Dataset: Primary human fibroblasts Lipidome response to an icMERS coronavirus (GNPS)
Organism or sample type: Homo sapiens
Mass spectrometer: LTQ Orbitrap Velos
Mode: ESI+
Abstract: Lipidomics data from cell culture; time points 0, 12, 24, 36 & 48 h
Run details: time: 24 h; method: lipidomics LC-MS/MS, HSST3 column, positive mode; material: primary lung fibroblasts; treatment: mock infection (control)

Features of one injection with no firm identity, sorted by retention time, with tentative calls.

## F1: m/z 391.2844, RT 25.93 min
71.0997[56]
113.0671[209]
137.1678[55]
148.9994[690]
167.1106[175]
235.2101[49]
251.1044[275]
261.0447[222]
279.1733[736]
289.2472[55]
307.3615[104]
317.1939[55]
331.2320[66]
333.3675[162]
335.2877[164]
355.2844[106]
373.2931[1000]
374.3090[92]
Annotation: Ion formula probably C24H39O4+. A better scan would help confirm this. Much of the strong signal is not assigned to this ion.

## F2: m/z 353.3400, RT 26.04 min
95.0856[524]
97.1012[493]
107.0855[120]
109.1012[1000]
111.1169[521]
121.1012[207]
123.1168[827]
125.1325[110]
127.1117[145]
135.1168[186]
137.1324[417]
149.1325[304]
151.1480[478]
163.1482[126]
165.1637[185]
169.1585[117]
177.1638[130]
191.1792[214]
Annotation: Ion C23H45O2+, likely [M+H]+ of C23H44O2; structure open. A better scan would help confirm this.
Assigned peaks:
  m/z 191.1792 C14H23+
  m/z 177.1638 C13H21+
  m/z 169.1585 C11H21O+
  m/z 165.1637 C12H21+
  m/z 163.1482 C12H19+
  m/z 151.1480 C11H19+
  m/z 149.1325 C11H17+
  m/z 137.1324 C10H17+
  m/z 135.1168 C10H15+
  m/z 127.1117 C8H15O+
  m/z 125.1325 C9H17+
  m/z 123.1168 C9H15+
  m/z 121.1012 C9H13+
  m/z 111.1169 C8H15+
  m/z 109.1012 C8H13+
  m/z 107.0855 C8H11+
  m/z 97.1012 C7H13+
  m/z 95.0856 C7H11+

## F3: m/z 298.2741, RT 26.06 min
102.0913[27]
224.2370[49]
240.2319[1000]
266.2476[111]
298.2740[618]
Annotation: Ion C18H36NO2+, likely [M+H]+ of C18H35NO2; structure open.
Assigned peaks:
  m/z 298.2740 C18H36NO2+ (precursor)
  m/z 266.2476 C17H32NO+ (loss of CH4O)
  m/z 240.2319 C15H30NO+ (loss of C3H6O)
  m/z 224.2370 C15H30N+ (loss of C3H6O2)

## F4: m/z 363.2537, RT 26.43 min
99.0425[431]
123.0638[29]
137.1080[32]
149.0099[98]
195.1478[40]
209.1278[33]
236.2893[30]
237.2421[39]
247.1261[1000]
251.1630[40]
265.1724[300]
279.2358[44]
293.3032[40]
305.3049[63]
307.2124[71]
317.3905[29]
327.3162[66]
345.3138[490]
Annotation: Composition C22H35O4+; not identified further. A better scan would help confirm this. Much of the strong signal is not assigned to this ion.

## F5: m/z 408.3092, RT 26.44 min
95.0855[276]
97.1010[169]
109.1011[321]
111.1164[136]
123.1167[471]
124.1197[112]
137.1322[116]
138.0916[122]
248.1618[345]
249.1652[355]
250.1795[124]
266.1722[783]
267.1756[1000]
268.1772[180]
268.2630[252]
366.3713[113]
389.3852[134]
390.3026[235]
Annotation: Ion formula probably C24H42NO4+. A better scan would help confirm this.

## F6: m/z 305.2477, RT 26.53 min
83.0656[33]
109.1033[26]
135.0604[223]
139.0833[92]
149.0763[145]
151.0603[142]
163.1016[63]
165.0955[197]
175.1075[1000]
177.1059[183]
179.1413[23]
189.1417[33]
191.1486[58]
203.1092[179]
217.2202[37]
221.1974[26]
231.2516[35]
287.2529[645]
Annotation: Composition C20H33O2+; not identified further. A better scan would help confirm this. Much of the strong signal is not assigned to this ion.

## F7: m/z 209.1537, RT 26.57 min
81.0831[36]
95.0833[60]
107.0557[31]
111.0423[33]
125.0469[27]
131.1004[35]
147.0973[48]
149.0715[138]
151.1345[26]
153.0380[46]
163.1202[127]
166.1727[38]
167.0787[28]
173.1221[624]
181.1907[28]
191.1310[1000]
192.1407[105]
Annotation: Composition C13H21O2+; not identified further. A better scan would help confirm this. Much of the strong signal is not assigned to this ion.

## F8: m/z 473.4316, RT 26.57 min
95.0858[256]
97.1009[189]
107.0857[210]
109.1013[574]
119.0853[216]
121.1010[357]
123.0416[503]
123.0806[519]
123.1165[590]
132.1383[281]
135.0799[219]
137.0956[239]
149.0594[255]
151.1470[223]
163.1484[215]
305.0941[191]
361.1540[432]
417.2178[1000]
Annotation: Small ions: 163.1484 C12H19+, 132.1383 C7H18NO+, 121.1010 C9H13+, 119.0853 C9H11+, 109.1013 C8H13+, 107.0857 C8H11+, 97.1009 C7H13+, 95.0858 C7H11+. No formula scored well. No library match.

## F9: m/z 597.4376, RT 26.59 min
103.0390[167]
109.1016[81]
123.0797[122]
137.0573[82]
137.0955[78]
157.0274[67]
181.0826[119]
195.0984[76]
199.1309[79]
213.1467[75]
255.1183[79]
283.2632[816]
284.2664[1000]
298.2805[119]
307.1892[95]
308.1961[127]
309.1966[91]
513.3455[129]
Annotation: Small ions: 109.1016 C8H13+, 103.0390 C4H7O3+. No formula scored well. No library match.

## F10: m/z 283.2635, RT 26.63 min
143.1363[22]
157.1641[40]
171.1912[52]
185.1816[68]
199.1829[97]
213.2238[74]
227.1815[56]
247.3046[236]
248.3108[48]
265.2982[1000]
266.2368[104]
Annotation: Composition C18H35O2+; not identified further. A better scan would help confirm this. Much of the strong signal is not assigned to this ion.

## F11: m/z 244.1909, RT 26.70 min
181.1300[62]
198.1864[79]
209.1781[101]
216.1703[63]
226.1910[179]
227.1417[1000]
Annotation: Ion formula probably C13H26NO3+. Another ion of the same compound would help confirm this. Much of the strong signal is not assigned to this ion.

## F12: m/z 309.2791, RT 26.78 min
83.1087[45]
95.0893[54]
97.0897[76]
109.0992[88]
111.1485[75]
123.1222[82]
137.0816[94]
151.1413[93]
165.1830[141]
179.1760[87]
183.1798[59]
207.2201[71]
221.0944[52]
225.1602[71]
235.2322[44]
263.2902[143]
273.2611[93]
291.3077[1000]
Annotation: Composition C20H37O2+; not identified further. A better scan would help confirm this. Much of the strong signal is not assigned to this ion.

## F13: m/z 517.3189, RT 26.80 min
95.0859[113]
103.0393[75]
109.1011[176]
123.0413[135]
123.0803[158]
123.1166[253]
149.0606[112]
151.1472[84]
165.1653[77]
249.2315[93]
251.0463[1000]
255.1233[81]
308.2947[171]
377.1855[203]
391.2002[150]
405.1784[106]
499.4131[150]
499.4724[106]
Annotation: Small ions: 123.1166 C9H15+, 109.1011 C8H13+, 103.0393 C4H7O3+, 95.0859 C7H11+. No formula scored well. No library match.

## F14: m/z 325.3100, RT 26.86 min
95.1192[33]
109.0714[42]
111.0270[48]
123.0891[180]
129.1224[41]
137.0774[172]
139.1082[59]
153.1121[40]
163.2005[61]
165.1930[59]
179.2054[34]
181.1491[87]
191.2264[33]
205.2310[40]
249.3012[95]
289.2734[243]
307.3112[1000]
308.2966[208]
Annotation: Ion formula probably C21H41O2+. A better scan would help confirm this. Much of the strong signal is not assigned to this ion.

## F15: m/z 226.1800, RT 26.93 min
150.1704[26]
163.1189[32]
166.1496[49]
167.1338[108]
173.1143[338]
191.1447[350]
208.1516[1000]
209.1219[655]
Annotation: Composition C13H24NO2+; not identified further. A better scan would help confirm this. Much of the strong signal is not assigned to this ion.

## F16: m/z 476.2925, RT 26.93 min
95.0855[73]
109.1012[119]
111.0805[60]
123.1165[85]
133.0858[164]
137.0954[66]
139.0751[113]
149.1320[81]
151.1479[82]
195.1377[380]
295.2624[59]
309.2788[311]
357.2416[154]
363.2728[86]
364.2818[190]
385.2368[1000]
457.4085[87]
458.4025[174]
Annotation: Small ions: 151.1479 C11H19+, 109.1012 C8H13+, 95.0855 C7H11+. No formula scored well. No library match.

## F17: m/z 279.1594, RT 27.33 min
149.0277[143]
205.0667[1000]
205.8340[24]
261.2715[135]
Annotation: Composition C16H23O4+; not identified further. A better scan would help confirm this. Much of the strong signal is not assigned to this ion.

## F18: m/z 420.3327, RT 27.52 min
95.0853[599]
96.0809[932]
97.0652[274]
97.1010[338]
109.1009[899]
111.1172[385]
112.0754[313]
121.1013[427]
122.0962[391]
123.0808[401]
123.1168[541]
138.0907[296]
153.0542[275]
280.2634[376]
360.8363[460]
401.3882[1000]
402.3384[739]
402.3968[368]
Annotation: Small ions: 123.1168 C9H15+, 122.0962 C8H12N+, 121.1013 C9H13+, 111.1172 C8H15+, 109.1009 C8H13+, 97.1010 C7H13+, 96.0809 C6H10N+, 95.0853 C7H11+. No formula scored well. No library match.

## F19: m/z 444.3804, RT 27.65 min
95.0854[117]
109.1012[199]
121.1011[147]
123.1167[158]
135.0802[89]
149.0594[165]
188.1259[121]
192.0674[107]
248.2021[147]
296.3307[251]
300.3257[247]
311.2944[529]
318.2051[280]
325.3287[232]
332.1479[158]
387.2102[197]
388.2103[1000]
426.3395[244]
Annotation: Small ions: 123.1167 C9H15+, 121.1011 C9H13+, 109.1012 C8H13+, 95.0854 C7H11+. No formula scored well. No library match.

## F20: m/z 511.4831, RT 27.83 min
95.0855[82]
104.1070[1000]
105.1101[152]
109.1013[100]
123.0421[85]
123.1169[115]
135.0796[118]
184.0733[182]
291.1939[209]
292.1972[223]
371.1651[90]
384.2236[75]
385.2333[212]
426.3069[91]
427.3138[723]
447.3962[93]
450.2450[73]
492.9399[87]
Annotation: Small ions: 123.1169 C9H15+, 109.1013 C8H13+, 104.1070 C5H14NO+, 95.0855 C7H11+. Often a marker: 104.1070 (choline); isomers are possible. No formula scored well. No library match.

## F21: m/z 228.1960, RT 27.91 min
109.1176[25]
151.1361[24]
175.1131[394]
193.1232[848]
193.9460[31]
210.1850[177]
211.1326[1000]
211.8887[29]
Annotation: Composition C13H26NO2+; not identified further. A better scan would help confirm this. Much of the strong signal is not assigned to this ion.

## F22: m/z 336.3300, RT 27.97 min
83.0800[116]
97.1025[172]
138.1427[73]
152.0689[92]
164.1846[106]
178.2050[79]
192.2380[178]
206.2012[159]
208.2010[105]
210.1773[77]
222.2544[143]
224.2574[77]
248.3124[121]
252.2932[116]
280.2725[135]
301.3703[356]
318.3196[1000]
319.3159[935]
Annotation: Neutral losses: H2O to 318.3196. Small ions: 97.1025 C7H13+. No formula scored well. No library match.

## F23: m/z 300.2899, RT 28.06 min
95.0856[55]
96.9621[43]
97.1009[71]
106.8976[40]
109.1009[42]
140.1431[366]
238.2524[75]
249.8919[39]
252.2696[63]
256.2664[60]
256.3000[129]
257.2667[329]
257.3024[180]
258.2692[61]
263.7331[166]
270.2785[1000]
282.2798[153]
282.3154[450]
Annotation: Ion formula probably C18H38NO2+.
Assigned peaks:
  m/z 282.2798 C18H36NO+ (loss of H2O)
  m/z 270.2785 C17H36NO+ (loss of CH2O)
  m/z 256.3000 C17H38N+ (loss of CO2)
  m/z 252.2696 C17H34N+ (loss of CH4O2)
  m/z 238.2524 C16H32N+ (loss of C2H6O2)
  m/z 140.1431 C9H18N+
  m/z 109.1009 C8H13+
  m/z 97.1009 C7H13+
  m/z 95.0856 C7H11+

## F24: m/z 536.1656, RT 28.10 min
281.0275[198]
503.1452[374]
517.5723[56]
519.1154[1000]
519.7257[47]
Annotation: Reads as siloxane background ion. A better scan would help confirm this.

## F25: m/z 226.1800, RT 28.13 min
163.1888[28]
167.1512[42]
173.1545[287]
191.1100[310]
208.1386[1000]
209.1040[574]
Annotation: Composition C13H24NO2+; not identified further. A better scan would help confirm this. Much of the strong signal is not assigned to this ion.
